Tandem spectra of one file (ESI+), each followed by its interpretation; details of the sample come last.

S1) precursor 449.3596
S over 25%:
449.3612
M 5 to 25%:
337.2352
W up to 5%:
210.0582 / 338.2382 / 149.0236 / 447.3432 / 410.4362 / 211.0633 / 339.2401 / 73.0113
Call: Likely formula C26H50O4 ([M+Na]+, ion C26H50NaO4+). Likely class: Fatty Acyls. This scan alone may not settle the call. (p = 0.73). It comes off at 2245 s.
Peak formulas, by exact mass: 337.2352 C18H34NaO4+; 449.3612 C26H50NaO4+ precursor
Ranked candidates for C26H50O4 [M+Na]+: Dioctyl sebacate, CCCCCCCCOC(=O)CCCCCCCCC(=O)OCCCCCCCC: 0.31; bis (2ethylhexyl) sebacate, CCCCC(CC)COC(=O)CCCCCCCCC(=O)OCC(CC)CCCC: 0.12; bis(6-methylheptyl) decanedioate, CC(C)CCCCCOC(=O)CCCCCCCCC(=O)OCCCCCC(C)C: 0.04; dioctan-2-yl decanedioate, CCCCCCC(C)OC(=O)CCCCCCCCC(=O)OC(C)CCCCCC: 0.03; something else: 0.50

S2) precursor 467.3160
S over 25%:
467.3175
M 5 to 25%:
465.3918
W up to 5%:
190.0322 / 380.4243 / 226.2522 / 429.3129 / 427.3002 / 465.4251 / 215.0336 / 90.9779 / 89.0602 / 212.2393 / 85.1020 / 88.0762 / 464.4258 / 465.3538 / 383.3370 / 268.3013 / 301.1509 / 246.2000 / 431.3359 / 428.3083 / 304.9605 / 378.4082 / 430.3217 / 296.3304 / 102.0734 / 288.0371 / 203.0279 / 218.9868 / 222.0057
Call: By mass alone: 89.0602 C4H9O2+, 88.0762 C4H10NO+. Often a marker: 89.0602 (polyethylene glycol unit); isomers are possible. Formula: undetermined. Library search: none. It comes off at 2257 s.

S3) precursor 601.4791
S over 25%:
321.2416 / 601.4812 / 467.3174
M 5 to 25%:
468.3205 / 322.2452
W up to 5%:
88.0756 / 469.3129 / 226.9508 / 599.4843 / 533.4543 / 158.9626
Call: Likely formula C36H66O5 ([M+Na]+, ion C36H66NaO5+). It comes off at 2257 s.

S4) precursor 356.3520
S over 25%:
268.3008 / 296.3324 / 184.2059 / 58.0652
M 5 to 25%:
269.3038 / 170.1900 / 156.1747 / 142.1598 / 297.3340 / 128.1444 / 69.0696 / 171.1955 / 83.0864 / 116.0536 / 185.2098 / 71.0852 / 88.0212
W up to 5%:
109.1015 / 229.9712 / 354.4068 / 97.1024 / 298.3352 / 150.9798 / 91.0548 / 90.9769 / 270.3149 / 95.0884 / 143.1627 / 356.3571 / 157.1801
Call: Likely formula C22H45NO2 ([M+H]+, ion C22H46NO2+). (p = 0.88). It comes off at 2275 s.
Peak formulas, by exact mass: 58.0652 C3H8N+; 69.0696 C5H9+; 71.0852 C5H11+; 83.0864 C6H11+; 128.1444 C8H18N+; 142.1598 C9H20N+; 156.1747 C10H22N+; 170.1900 C11H24N+; 184.2059 C12H26N+; 268.3008 C18H38N+; 296.3324 C20H42N+; 356.3571 C22H46NO2+ precursor

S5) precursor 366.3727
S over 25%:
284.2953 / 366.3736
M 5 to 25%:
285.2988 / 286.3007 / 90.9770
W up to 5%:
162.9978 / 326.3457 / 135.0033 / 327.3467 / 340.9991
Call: Likely N-cyclohexyloctadecanamide, CCCCCCCCCCCCCCCCCC(=O)NC1CCCCC1 or a close isomer (C24H47NO, [M+H]+). This scan alone may not settle the call. (p = 0.73). It comes off at 2278 s.
Peak formulas, by exact mass: 284.2953 C18H38NO+; 366.3736 C24H48NO+ precursor
Ranked candidates for C24H47NO [M+H]+: N-cyclohexyloctadecanamide, CCCCCCCCCCCCCCCCCC(=O)NC1CCCCC1: 0.73; something else: 0.27

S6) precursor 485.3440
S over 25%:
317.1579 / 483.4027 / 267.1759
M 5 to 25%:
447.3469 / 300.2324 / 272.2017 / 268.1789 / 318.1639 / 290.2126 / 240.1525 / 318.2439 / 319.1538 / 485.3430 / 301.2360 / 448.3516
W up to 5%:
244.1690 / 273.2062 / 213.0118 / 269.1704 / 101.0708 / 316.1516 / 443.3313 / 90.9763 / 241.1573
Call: Ion formula probably C26H54NaO2S2+. It comes off at 2282 s.

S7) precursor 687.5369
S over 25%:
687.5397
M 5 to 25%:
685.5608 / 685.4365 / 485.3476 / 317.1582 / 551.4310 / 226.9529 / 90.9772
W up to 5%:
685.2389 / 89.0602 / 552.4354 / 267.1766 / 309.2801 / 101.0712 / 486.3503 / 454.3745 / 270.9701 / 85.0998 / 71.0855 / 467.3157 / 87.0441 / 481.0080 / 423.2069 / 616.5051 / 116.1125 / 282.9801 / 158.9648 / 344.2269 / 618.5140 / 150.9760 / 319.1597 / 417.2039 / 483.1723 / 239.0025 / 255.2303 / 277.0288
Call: Ion formula probably C37H76NaO9+. This ion alone may not settle the call. It comes off at 2286 s.

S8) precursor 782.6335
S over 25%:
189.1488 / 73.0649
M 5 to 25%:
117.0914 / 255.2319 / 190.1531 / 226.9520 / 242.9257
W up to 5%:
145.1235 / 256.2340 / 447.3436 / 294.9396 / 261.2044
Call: By mass alone: 117.0914 C6H13O2+, 73.0649 C4H9O+. Formula: undetermined. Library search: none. It comes off at 2293 s.

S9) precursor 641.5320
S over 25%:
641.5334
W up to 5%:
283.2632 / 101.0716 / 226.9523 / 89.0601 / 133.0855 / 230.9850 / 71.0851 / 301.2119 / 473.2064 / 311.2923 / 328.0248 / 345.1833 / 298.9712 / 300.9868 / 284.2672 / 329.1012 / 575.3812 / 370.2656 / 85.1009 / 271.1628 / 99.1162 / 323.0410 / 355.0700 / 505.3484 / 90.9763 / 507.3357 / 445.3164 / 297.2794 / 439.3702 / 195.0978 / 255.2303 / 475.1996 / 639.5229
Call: By mass alone: 101.0716 C4H9N2O+, 89.0601 C4H9O2+, 85.1009 C6H13+, 71.0851 C5H11+. Often a marker: 89.0601 (polyethylene glycol unit); isomers are possible. Formula: undetermined. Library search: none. It comes off at 2299 s.

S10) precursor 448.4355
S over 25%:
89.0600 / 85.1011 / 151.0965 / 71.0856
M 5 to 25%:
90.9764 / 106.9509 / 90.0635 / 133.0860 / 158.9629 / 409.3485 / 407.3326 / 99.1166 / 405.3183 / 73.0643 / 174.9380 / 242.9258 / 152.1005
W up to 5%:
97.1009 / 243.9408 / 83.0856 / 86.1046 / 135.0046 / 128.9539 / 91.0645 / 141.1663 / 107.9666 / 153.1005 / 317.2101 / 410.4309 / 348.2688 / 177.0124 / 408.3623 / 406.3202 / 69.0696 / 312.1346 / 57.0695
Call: Likely formula C26H54O4 ([M+NH4]+, ion C26H58NO4+). Likely class: Organooxygen compounds. (p = 0.85). It comes off at 2303 s.
Peak formulas, by exact mass: 71.0856 C5H11+; 73.0643 C4H9O+; 83.0856 C6H11+; 85.1011 C6H13+; 97.1009 C7H13+; 99.1166 C7H15+; 151.0965 C6H15O4+
Ranked candidates for C26H54O4 [M+NH4]+: 2-[2-(2-icosoxyethoxy)ethoxy]ethanol, CCCCCCCCCCCCCCCCCCCCOCCOCCOCCO: 0.49; 1-[2-[2-(2-decoxyethoxy)ethoxy]ethoxy]decane, CCCCCCCCCCOCCOCCOCCOCCCCCCCCCC: 0.07; CC(C)CCCC(C)CCOCCOCCOCCOCCC(C)CCCC(C)C: 0.05; CC(C)CCCC(C)CCCC(C)CCCC(C)CCOCCOCCOCCO: 0.05; something else: 0.34

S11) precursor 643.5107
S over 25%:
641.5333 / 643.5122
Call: The ion is C35H72NaO8+. This ion alone may not settle the call. It comes off at 2304 s.

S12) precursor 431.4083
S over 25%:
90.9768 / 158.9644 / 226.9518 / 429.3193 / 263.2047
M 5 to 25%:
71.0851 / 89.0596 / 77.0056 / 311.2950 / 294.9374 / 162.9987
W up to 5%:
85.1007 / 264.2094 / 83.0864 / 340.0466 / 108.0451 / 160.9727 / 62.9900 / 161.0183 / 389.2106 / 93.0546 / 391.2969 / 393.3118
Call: Ion formula probably C26H55O4+. This ion alone may not settle the call. Some main peaks are unassigned, so the spectrum may be mixed. It comes off at 2305 s.

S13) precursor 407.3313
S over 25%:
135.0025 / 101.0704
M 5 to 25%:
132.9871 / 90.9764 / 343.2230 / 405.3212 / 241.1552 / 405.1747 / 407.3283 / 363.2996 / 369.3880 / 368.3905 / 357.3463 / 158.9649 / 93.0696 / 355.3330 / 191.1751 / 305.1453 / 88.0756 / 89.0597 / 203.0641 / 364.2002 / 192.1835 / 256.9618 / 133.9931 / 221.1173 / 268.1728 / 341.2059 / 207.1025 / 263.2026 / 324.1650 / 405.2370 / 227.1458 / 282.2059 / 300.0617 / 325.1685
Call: By mass alone: 93.0696 C7H9+, 89.0597 C4H9O2+, 88.0756 C4H10NO+. Formula: undetermined. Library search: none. It comes off at 2319 s.

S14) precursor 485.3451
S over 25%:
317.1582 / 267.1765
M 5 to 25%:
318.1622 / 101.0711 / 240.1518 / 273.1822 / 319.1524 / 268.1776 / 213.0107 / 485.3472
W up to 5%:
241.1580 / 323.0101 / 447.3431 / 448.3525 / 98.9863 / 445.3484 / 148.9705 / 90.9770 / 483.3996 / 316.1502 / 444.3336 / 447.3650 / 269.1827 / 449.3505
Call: Likely formula C26H54O2S2 ([M+Na]+, ion C26H54NaO2S2+). (p = 0.78). It comes off at 2327 s.
Peak formulas, by exact mass: 267.1765 C14H28NaOS+; 317.1582 C14H30NaO2S2+; 485.3472 C26H54NaO2S2+ precursor
Ranked candidates for C26H54O2S2 [M+Na]+: CCCCCCCCCCCCS(=O)CCS(=O)CCCCCCCCCCCC (in silico): 0.16; something else: 0.84

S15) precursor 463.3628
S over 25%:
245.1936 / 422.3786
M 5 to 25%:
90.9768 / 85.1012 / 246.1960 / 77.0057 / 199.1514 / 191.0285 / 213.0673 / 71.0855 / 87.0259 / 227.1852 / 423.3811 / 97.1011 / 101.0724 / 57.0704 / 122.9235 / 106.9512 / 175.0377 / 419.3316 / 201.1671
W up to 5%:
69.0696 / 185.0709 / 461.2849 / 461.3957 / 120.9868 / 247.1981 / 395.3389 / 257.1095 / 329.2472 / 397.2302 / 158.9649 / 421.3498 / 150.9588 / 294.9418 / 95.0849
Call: Likely formula C26H54O2S2 ([M+H]+, ion C26H55O2S2+). This ion alone may not settle the call. (p = 0.75). It comes off at 2333 s.
Peak formulas, by exact mass: 57.0704 C4H9+; 69.0696 C5H9+; 71.0855 C5H11+; 77.0057 C2H5OS+; 85.1012 C6H13+; 87.0259 C4H7S+; 97.1011 C7H13+; 199.1514 C12H23S+; 201.1671 C12H25S+; 245.1936 C14H29OS+

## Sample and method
Species: Pseudomonas protegens
Instrument: maXis
Study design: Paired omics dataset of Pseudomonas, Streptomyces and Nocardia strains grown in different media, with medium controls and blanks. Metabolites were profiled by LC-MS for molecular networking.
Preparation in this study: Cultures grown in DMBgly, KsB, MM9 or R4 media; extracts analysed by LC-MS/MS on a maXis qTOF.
Strain: Pf5
Medium: DMBgly
Title: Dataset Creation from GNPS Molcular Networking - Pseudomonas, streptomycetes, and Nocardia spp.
Tags: paired omics, Pseudomonas, Nocardia, Streptomycetes
